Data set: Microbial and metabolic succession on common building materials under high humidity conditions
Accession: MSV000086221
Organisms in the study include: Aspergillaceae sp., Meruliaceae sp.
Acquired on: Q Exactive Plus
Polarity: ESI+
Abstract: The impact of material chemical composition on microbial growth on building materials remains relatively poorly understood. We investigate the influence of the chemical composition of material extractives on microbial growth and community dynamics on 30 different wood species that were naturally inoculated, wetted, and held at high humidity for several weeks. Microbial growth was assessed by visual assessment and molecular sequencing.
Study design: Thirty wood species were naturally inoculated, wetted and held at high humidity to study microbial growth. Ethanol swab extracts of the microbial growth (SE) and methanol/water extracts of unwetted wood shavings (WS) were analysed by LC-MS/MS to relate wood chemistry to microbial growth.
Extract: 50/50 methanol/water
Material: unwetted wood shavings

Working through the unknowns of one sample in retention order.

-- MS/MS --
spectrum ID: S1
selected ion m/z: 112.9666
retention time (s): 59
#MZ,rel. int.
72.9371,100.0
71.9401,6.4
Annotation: Likely inorganic or metal-containing ion. This scan alone may not settle the call. Confidence 0.70.

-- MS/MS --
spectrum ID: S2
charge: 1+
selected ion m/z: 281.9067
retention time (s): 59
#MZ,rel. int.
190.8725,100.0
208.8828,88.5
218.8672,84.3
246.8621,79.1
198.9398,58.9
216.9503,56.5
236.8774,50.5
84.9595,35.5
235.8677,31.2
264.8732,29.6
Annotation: Likely inorganic or metal-containing ion. Confidence 0.65.

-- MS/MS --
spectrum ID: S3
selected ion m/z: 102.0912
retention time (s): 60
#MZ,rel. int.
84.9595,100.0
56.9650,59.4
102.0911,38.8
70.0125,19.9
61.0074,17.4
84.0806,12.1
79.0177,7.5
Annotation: Precursor loses H2O to 84.0806. Ion formula probably C5H12NO+. Much of the strong signal is not assigned to this ion.

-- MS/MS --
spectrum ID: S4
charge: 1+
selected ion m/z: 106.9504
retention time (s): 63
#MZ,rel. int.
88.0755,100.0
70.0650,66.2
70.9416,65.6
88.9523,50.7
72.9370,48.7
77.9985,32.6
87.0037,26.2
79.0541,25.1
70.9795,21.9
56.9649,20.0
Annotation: No confident match or formula.

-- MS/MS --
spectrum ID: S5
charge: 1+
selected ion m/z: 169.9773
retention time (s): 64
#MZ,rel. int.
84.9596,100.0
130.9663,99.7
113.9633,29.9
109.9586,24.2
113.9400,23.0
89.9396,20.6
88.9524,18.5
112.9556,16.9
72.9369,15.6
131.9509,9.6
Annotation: Likely inorganic or metal-containing ion. Confidence 0.65.

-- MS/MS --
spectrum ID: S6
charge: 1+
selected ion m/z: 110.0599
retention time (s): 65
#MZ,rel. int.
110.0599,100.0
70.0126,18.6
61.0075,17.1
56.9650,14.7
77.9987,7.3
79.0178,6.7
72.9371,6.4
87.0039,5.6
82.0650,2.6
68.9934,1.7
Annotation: Precursor loses CO to 82.0650, CH5N to 79.0178. Ion formula probably C6H8NO+. Possibly formed in the source.

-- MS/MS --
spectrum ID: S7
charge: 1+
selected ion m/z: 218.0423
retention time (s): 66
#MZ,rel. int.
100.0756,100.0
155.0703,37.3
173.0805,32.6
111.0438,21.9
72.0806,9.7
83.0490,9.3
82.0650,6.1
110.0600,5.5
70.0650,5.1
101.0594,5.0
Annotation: Likely formula C6H13NO5 ([M+K]+, ion C6H13KNO5+). Another ion of the same compound would help confirm this. Confidence 0.76.

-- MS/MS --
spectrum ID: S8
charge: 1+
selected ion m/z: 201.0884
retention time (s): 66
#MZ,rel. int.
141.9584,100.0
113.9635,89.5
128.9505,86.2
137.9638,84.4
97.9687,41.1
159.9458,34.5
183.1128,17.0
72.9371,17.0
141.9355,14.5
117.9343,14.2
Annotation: Ion formula probably C11H14NaO2+. Another ion of the same compound would help confirm this. Much of the strong signal is not assigned to this ion.

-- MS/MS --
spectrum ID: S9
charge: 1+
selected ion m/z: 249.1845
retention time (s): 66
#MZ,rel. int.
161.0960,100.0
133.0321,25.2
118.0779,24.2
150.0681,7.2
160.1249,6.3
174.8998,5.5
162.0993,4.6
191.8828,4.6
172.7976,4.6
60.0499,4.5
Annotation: Likely formula C16H24O2 ([M+H]+, ion C16H25O2+). Confidence 0.74.

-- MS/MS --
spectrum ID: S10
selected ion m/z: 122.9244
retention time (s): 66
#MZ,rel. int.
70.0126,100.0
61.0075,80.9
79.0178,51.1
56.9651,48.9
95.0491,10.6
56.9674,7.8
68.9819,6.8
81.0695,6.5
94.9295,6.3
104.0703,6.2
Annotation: No confident match or formula.

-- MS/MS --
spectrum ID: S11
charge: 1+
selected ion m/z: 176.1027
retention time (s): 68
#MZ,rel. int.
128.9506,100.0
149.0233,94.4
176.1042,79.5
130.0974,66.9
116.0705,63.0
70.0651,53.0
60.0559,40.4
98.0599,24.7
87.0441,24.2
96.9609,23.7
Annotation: Precursor loses CH2O2 to 130.0974. By mass alone: 130.0974 C5H12N3O+, 116.0705 C5H10NO2+, 98.0599 C5H8NO+, 87.0441 C4H7O2+, 70.0651 C4H8N+.

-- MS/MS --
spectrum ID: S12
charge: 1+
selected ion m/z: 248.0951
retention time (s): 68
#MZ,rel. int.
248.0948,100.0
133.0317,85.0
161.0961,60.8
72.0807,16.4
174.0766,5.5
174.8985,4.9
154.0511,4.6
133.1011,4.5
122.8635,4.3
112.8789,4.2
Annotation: By mass alone: 133.1011 C10H13+, 72.0807 C4H10N+.

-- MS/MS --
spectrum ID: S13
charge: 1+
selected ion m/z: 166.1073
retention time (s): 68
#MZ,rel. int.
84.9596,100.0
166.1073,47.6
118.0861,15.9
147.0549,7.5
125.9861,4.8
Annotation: Ion formula probably C6H16NO4+. The call may need more than this one scan. Much of the strong signal is not assigned to this ion.

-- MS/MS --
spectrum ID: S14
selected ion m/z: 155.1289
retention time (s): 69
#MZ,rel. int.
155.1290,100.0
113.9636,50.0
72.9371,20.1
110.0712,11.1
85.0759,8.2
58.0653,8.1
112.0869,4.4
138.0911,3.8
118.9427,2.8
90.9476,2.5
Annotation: Precursor loses C2H7N to 110.0712. Ion formula probably C7H15N4+.

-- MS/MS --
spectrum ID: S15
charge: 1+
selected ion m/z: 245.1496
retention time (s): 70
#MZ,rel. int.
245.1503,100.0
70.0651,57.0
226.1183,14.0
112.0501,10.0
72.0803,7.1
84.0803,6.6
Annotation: Likely formula C11H20N2O4 ([M+H]+, ion C11H21N2O4+). Confidence 0.72.

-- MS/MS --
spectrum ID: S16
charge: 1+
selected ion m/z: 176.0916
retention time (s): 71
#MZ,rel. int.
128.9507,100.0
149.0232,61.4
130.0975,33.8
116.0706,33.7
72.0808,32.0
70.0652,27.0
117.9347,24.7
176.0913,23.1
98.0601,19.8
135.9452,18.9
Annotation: Precursor loses C2H4O2 to 116.0706. Composition C7H14NO4+; not identified further. Possibly formed in the source.

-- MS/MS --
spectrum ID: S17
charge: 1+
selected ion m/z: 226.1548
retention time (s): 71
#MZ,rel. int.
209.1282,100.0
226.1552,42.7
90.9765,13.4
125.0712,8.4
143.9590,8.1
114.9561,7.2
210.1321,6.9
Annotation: Precursor loses NH3 to 209.1282. Ion formula probably C11H20N3O2+. This scan alone may not settle the call. Confidence 0.84.

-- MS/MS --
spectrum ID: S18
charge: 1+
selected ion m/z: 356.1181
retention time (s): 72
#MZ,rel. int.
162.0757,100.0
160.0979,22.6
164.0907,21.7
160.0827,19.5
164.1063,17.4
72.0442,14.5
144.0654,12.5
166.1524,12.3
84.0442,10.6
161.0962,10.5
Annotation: Likely formula C12H21NO11 ([M+H]+, ion C12H22NO11+). Confidence 0.82.
Possible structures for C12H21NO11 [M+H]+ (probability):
  0.13 Chondrosine, NC(C=O)C(OC1OC(C(=O)O)C(O)C(O)C1O)C(O)C(O)CO
  0.06 NC1C(OC2C(C(=O)O)OC(O)C(O)C2O)OC(CO)C(O)C1O
  0.05 heparosan L-iduronic acid, NC1C(O)OC(CO)C(OC2OC(C(=O)O)C(O)C(O)C2O)C1O
  0.04 NC1C(O)OC(CO)C(O)C1OC1OC(C(=O)O)C(O)C(O)C1O
  0.72 not listed

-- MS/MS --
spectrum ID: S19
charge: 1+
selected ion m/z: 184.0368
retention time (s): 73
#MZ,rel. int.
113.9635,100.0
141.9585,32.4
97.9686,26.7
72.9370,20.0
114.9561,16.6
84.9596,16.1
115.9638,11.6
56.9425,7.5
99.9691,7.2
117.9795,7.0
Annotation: Composition C6H11KNO3+; not identified further. Another ion of the same compound would help confirm this. Much of the strong signal is not assigned to this ion.

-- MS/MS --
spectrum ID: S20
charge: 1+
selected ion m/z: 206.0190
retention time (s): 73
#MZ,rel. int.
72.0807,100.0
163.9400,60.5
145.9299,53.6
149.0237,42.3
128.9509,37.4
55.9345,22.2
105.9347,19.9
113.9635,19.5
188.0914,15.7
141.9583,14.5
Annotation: Unknown.

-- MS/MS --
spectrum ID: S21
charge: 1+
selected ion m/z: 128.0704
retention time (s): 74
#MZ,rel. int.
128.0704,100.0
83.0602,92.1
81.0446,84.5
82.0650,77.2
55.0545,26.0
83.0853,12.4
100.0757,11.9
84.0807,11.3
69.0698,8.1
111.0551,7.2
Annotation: Precursor loses CO to 100.0757, CO2 to 84.0807, CH2O2 to 82.0650. Likely formula C6H9NO2 ([M+H]+, ion C6H10NO2+).

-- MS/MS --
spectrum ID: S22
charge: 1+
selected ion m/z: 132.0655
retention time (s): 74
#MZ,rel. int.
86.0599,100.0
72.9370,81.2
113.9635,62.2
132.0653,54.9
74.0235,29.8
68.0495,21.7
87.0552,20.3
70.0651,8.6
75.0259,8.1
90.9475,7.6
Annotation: Precursor loses CH2O2 to 86.0599, CH2O2 + H2O to 68.0495. Likely formula C5H9NO3 ([M+H]+, ion C5H10NO3+).

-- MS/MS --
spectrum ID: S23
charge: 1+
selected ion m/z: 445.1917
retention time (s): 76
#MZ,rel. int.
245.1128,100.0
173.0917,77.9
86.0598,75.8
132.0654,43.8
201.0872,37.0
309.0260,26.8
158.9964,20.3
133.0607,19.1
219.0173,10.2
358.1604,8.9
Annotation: [M+H]+ of C18H28N4O9; a weak lead is NC(CO)C(=O)N1CC(O)CC1C(=O)N1CC(O)CC1C(=O)N1CC(O)CC1C(=O)O or something close to it. Confidence 0.55.
Possible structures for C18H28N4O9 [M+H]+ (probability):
  0.55 NC(CO)C(=O)N1CC(O)CC1C(=O)N1CC(O)CC1C(=O)N1CC(O)CC1C(=O)O
  0.45 not listed

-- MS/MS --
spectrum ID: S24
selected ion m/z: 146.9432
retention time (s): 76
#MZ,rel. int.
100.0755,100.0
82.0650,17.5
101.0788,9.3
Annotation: Not annotated.

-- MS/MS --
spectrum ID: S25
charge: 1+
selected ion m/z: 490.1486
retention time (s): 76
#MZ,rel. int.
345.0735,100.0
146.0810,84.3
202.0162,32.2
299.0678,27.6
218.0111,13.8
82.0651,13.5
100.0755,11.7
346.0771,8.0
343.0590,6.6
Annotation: By mass alone: 146.0810 C6H12NO3+, 100.0755 C5H10NO+, 82.0651 C5H8N+.

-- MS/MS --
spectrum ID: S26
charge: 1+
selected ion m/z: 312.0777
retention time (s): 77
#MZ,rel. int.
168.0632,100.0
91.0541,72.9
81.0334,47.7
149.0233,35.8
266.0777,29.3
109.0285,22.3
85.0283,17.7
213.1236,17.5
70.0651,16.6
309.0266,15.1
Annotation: By mass alone: 109.0285 C6H5O2+, 91.0541 C7H7+, 85.0283 C4H5O2+, 81.0334 C5H5O+, 70.0651 C4H8N+.

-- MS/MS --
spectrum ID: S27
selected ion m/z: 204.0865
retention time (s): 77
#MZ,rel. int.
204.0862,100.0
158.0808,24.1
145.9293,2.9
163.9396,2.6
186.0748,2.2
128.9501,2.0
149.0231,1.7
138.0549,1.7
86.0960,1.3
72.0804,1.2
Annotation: Precursor loses CH2O2 to 158.0808. Likely formula C8H13NO5 ([M+H]+, ion C8H14NO5+). Confidence 0.77.

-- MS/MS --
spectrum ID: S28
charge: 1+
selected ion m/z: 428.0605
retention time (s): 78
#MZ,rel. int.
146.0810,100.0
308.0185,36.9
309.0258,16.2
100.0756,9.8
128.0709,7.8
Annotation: By mass alone: 146.0810 C6H12NO3+, 128.0709 C6H10NO2+, 100.0756 C5H10NO+.

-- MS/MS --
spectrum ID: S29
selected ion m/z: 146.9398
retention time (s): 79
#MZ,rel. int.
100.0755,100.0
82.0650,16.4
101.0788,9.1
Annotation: No annotation.

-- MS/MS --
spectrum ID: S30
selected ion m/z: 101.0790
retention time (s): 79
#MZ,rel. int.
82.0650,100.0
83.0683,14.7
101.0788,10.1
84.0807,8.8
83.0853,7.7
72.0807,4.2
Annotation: Likely formula C5H9NO ([M+H]+, ion C5H10NO+). The selected precursor is its M+1 isotope peak. Confidence 0.92.

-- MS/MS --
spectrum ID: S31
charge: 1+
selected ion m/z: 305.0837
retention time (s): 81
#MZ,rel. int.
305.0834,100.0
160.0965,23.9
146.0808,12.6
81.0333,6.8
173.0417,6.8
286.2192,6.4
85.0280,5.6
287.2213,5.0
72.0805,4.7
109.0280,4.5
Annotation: Precursor loses C5H8O4 to 173.0417. Ion formula probably C10H18NaO9+. Another ion of the same compound would help confirm this.

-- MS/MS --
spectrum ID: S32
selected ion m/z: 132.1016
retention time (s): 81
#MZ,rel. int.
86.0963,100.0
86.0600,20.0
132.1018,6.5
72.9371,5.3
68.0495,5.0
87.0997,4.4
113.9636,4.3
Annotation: Precursor loses CH2O2 to 86.0963, C2H6O to 86.0600. [M+H]+ of C6H13NO2; a weak lead is Leucine, CC(C)CC(N)C(=O)O or something close to it. Class: Carboxylic acids and derivatives. Confidence 0.52.
Possible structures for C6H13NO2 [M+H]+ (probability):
  0.52 Leucine, CC(C)CC(N)C(=O)O
  0.09 Isoleucine, CCC(C)C(N)C(=O)O
  0.39 not listed

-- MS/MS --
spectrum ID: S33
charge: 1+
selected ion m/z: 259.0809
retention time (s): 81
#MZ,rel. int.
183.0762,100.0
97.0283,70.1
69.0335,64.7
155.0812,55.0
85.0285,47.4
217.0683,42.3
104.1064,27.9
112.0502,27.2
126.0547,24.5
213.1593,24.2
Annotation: Precursor loses C6H10O5 to 97.0283. Ion formula probably C11H15O7+. Much of the strong signal is not assigned to this ion.

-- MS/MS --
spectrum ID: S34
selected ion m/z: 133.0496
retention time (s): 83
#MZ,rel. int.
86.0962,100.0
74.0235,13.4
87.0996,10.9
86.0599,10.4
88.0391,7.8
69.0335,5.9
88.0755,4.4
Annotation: By mass alone: 88.0391 C3H6NO2+, 74.0235 C2H4NO2+, 69.0335 C4H5O+.
